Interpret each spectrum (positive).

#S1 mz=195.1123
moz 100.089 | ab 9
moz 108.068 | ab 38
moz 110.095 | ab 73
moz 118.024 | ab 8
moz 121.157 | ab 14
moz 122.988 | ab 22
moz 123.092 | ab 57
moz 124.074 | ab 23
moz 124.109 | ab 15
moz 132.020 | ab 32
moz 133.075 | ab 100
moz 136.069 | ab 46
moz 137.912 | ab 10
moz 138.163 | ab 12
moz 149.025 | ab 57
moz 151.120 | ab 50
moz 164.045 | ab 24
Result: C10H15N2O2+; most likely C10H14N2O2 as [M+H]+. No structure assigned. (p = 0.74). Retention 259 s.
Peaks:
- 110.095 C7H12N+ (C3H3NO2 lost)
- 123.092 C7H11N2+ (C3H4O2 lost)
- 124.074 C7H10NO+ (C3H5NO lost)
- 133.075 C8H9N2+ (C2H6O2 lost)
Candidates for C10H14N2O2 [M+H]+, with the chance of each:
- 0.10 Ercanetide, C=CCC12CCCN1C(=O)CNC2=O
- 0.03 Cc1cc(NC(=O)C(C)O)cc(C)n1 (in silico)
- 0.87 something else

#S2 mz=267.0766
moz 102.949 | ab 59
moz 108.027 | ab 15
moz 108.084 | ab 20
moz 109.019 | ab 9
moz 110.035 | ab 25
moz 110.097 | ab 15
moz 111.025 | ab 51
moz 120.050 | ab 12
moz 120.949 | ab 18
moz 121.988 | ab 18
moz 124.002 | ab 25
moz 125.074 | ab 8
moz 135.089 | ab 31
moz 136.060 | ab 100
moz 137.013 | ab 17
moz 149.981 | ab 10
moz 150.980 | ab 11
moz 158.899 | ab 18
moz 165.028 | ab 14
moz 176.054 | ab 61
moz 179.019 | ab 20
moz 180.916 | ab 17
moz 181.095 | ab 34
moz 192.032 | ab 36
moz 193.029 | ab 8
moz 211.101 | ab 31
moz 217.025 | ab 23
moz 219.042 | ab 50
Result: C10H16N2NaO3S+; most likely C10H16N2O3S as [M+Na]+. No structure assigned. Another ion of the same compound would help confirm this. (p = 0.85). Retention 150 s.
Peaks:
- 110.097 C7H12N+ (C3H4NNaO3S lost)
- 111.025 C6H7S+ (C4H9N2NaO3 lost)
- 135.089 C6H12N2Na+ (C4H4O3S lost)
- 137.013 C4H6N2NaS+ (C6H10O3 lost)
- 181.095 C7H14N2NaO2+ (C3H2OS lost)
- 193.029 C8H10NaO2S+ (C2H6N2O lost)

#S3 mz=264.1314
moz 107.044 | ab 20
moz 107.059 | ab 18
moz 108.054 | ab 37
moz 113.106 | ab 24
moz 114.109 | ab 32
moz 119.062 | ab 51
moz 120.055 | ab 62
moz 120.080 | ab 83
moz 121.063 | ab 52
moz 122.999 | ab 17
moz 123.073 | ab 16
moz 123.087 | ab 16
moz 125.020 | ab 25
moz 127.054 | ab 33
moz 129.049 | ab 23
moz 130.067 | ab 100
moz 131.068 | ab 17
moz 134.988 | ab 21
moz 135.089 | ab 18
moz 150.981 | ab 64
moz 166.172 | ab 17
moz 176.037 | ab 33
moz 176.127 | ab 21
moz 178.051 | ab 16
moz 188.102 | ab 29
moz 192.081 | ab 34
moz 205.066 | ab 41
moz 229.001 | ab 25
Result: Losses from the precursor: C5H7NO3 to 135.089. Fragments with one fitting formula: 120.080 C8H10N+, 113.106 C6H13N2+. Retention 315 s.

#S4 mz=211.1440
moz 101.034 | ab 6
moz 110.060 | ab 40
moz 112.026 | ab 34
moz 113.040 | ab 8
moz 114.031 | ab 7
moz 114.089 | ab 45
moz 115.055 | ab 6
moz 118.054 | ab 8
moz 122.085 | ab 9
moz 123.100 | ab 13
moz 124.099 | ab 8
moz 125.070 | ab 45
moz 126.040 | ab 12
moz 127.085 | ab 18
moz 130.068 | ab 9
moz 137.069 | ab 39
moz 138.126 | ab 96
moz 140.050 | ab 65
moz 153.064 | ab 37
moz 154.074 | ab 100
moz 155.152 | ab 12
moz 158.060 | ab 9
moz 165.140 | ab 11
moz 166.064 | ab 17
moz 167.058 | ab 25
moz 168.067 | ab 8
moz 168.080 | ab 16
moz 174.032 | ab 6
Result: [M+H]+ of C11H18N2O2; a weak lead is Cyclo(proline-leucine), CC(C)CC1NC(=O)C2CCCN2C1=O or something close to it. Much of the strong signal is not assigned to this ion. Retention 448 s.

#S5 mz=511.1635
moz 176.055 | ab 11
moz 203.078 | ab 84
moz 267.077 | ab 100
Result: Ion formula probably C20H32N4NaO6S2+. (p = 0.88). Retention 147 s.

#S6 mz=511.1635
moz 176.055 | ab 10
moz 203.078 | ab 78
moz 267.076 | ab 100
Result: Ion formula probably C20H32N4NaO6S2+. (p = 0.88). Retention 140 s.

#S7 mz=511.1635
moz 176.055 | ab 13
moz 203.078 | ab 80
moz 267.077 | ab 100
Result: Ion formula probably C20H32N4NaO6S2+. (p = 0.88). Retention 144 s.

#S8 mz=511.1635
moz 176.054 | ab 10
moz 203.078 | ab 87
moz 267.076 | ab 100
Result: Ion formula probably C20H32N4NaO6S2+. Likely class: Carboxylic acids and derivatives. (p = 0.88). Retention 151 s.

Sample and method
Study organism: Environmental
Acquired on: Agilent 6545 LC/Q-TOF
Run details: medium: GAM medium; treatment: Chenodiol
Project: Drug metabolism by the human gut microbiome
Keywords: Human microbiome, drug metabolism
MassIVE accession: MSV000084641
